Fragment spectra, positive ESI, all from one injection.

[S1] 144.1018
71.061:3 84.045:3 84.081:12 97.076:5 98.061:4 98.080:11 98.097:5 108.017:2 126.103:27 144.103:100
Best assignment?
The ion is C7H14NO2+. RT = 76 s

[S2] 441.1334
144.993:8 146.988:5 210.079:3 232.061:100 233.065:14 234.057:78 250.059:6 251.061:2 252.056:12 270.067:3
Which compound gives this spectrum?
Best ion formula, uncertain: C14H30N2NaO8S2+. Likely class: Oxazinanes. RT = 77 s.
Fragment ions: 144.993: C3H6NaO3S+

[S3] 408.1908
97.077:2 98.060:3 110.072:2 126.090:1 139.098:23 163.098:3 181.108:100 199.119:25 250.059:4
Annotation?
By mass alone: 139.098 C6H11N4+. Candidate ion formulas, none certain: C15H30N5O6S+ (93% of fragment height). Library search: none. RT = 78 s

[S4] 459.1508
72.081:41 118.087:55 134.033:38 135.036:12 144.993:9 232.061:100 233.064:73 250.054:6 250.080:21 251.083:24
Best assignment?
By mass alone: 118.087 C5H12NO2+, 72.081 C4H10N+. No confident formula. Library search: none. RT = 82 s

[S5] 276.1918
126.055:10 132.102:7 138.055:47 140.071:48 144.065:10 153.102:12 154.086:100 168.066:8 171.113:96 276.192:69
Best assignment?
By mass alone: 171.113 C8H15N2O2+, 154.086 C8H12NO2+, 144.065 C6H10NO3+, 140.071 C7H10NO2+, 132.102 C6H14NO2+. Candidate ion formulas, none certain: C12H26N3O4+ (71% of fragment height). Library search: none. RT = 83 s

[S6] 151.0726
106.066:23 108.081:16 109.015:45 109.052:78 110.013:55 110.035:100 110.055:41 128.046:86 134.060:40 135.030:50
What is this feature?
Best ion formula, uncertain: C5H7N6+. Much of the strong signal is not assigned to this ion. RT = 86 s

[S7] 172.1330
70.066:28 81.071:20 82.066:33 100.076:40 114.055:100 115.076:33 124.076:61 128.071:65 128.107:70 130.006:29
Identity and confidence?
Ion C9H18NO2+, likely [M+H]+ of C9H17NO2; structure open. RT = 87 s.
Fragment ions: 70.066: C4H8N+ | 81.071: C6H9+ (loss of C3H9NO2) | 82.066: C5H8N+ (loss of C4H10O2) | 100.076: C5H10NO+ (loss of C4H8O) | 114.055: C5H8NO2+ (loss of C4H10) | 115.076: C6H11O2+ (loss of C3H7N) | 124.076: C7H10NO+ (loss of C2H8O) | 128.071: C6H10NO2+ (loss of C3H8) | 128.107: C7H14NO+ (loss of C2H4O)

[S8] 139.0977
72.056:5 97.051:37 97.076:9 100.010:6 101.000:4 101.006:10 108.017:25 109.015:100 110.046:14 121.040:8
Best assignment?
Ion C6H11N4+, likely [M+H]+ of C6H10N4; structure open. RT = 88 s

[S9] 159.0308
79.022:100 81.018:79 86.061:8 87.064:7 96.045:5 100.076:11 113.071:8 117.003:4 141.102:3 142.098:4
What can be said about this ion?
No confident formula. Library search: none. RT = 89 s

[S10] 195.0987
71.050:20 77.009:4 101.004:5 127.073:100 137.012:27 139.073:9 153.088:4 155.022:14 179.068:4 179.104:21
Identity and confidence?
Best ion formula, uncertain: C7H11N6O+. Another ion of the same compound would help confirm this. RT = 90 s.
Fragment ions: 179.068: C6H7N6O+ (loss of CH4)

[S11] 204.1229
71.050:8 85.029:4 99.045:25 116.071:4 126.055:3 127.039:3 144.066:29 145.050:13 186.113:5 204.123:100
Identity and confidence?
Mass differences fit H2O to 186.113, C3H9N to 145.050. By mass alone: 145.050 C6H9O4+, 144.066 C6H10NO3+, 116.071 C5H10NO2+, 99.045 C5H7O2+, 85.029 C4H5O2+, 71.050 C4H7O+. No confident formula. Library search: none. RT = 91 s

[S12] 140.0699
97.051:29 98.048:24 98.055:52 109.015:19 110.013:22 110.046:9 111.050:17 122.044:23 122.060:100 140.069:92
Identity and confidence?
Mass differences fit H2O to 122.060. By mass alone: 122.060 C7H8NO+, 97.051 C3H5N4+. No confident formula. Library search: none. RT = 95 s

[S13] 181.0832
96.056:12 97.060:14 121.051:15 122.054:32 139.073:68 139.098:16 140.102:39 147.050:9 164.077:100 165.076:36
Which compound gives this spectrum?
Best ion formula, uncertain: C6H9N6O+. Another ion of the same compound would help confirm this. Much of the strong signal is not assigned to this ion. RT = 98 s

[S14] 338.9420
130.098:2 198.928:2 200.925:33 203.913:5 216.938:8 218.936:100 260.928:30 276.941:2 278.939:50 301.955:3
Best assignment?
Likely inorganic or metal-containing ion. RT = 99 s

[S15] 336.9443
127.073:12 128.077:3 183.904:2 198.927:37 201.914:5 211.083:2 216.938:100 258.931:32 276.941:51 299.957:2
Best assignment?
Likely inorganic or metal-containing ion. RT = 101 s

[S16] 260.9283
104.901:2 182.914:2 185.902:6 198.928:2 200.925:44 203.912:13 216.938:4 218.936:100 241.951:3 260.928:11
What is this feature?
Likely inorganic or metal-containing ion. RT = 102 s

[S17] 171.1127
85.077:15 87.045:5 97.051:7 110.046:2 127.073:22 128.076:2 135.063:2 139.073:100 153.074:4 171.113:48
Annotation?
Best ion formula, uncertain: C8H15N2O2+. Much of the strong signal is not assigned to this ion. RT = 103 s

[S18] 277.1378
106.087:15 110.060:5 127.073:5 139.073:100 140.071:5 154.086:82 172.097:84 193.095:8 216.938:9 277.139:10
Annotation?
Possibly a dimer of the ion at 139.073. By mass alone: 154.086 C8H12NO2+, 110.060 C6H8NO+, 106.087 C4H12NO2+. No confident formula. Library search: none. RT = 104 s

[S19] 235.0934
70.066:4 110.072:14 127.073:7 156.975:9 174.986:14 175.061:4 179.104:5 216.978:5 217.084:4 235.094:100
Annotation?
Mass differences fit H2O to 217.084. By mass alone: 110.072 C5H8N3+, 70.066 C4H8N+. Possible markers: 110.072 (histidine immonium), 70.066 (proline immonium). No confident formula. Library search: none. RT = 105 s

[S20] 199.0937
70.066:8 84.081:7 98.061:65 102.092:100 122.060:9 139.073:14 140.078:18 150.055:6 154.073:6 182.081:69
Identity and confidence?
Best ion formula, uncertain: C6H11N6O2+. This scan alone may not settle the call. Much of the strong signal is not assigned to this ion. RT = 106 s

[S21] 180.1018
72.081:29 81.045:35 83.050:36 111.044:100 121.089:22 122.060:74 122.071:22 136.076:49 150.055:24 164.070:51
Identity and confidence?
Ion C10H14NO2+, likely [M+H]+ of C10H13NO2; structure open. RT = 108 s.
Fragment ions: 72.081: C4H10N+ | 83.050: C5H7O+ (loss of C5H7NO) | 111.044: C6H7O2+ (loss of C4H7N) | 121.089: C8H11N+• | 122.060: C7H8NO+ (loss of C3H6O) | 136.076: C8H10NO+ (loss of C2H4O) | 150.055: C8H8NO2+ (loss of C2H6) | 164.070: C9H10NO2+ (loss of CH4)

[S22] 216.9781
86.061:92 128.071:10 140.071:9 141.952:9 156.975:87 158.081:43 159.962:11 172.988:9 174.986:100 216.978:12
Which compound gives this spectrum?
No confident formula. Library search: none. RT = 110 s

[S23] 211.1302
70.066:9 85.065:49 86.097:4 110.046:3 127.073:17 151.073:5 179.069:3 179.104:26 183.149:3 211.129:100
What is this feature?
Mass differences fit CH4O to 179.104. By mass alone: 85.065 C5H9O+. No confident formula. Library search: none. RT = 116 s

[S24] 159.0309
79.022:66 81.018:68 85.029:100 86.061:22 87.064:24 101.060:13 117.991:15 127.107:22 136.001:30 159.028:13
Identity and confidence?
By mass alone: 85.029 C4H5O2+. No confident formula. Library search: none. RT = 116 s

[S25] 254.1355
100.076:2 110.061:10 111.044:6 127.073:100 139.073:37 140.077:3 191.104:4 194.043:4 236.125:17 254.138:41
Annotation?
Mass differences fit H2O to 236.125. Candidate ion formulas, none certain: C11H21NNaO4+ (64% of fragment height). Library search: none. RT = 120 s

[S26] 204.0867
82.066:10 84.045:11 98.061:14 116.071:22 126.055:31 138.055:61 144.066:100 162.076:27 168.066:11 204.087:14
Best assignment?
Ion C8H14NO5+, likely [M+H]+ of C8H13NO5; structure open. RT = 121 s.
Ranked candidates for C8H13NO5 [M+H]+: N2-Acetyl-aminoadipate, CC(=O)NC(CCCC(=O)O)C(=O)O 11% | not listed 89%
Fragment ions: 82.066: C5H8N+ | 84.045: C4H6NO+ | 98.061: C5H8NO+ | 116.071: C5H10NO2+ (loss of C3H4O3) | 126.055: C6H8NO2+ (loss of C2H6O3) | 138.055: C7H8NO2+ (loss of CH6O3) | 144.066: C6H10NO3+ (loss of C2H4O2) | 162.076: C6H12NO4+ (loss of C2H2O) | 168.066: C8H10NO3+ (loss of 2 H2O) | 204.087: precursor

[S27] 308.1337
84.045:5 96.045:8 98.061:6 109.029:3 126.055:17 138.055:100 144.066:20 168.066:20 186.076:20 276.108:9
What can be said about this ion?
[M+H]+ of C12H21NO8; a weak lead is COC1OC(CO)C(O)C(OC(C)C(=O)O)C1NC(C)=O or something close to it. Likely class: Organooxygen compounds. RT = 122 s.
Ranked candidates for C12H21NO8 [M+H]+: COC1OC(CO)C(O)C(OC(C)C(=O)O)C1NC(C)=O 45% | not listed 55%
Fragment ions: 84.045: C4H6NO+ | 96.045: C5H6NO+ | 98.061: C5H8NO+ | 126.055: C6H8NO2+ | 138.055: C7H8NO2+ | 144.066: C6H10NO3+ | 168.066: C8H10NO3+ | 186.076: C8H12NO4+ | 276.108: C11H18NO7+ (loss of CH4O)

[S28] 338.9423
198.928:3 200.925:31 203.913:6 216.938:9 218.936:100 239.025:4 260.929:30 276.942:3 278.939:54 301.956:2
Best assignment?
Likely inorganic or metal-containing ion. RT = 128 s

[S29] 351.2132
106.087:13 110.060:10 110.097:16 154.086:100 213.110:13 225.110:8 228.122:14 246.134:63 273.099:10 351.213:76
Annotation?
By mass alone: 110.097 C7H12N+, 110.060 C6H8NO+, 106.087 C4H12NO2+. Candidate ion formulas, none certain: C15H31N2O7+ (53% of fragment height). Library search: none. RT = 128 s

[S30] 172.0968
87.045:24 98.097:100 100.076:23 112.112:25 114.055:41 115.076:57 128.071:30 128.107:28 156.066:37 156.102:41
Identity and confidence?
Ion C8H14NO3+, likely [M+H]+ of C8H13NO3; structure open. RT = 130 s.
Fragment ions: 87.045: C4H7O2+ (loss of C4H7NO) | 98.097: C6H12N+ (loss of C2H2O3) | 100.076: C5H10NO+ (loss of C3H4O2) | 114.055: C5H8NO2+ (loss of C3H6O) | 115.076: C6H11O2+ (loss of C2H3NO) | 128.071: C6H10NO2+ (loss of C2H4O) | 128.107: C7H14NO+ (loss of CO2) | 156.066: C7H10NO3+ (loss of CH4)

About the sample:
Organisms in the study include: Fungi, Bacteria, Eukaryota
Preparation in this study: Sediment extracts analysed by UHPLC coupled to Q Exactive Orbitrap mass spectrometer.
Material: ocean sediment
Method: UHPLC Q Exactive Orbitrap
Study: Ocean Sediments
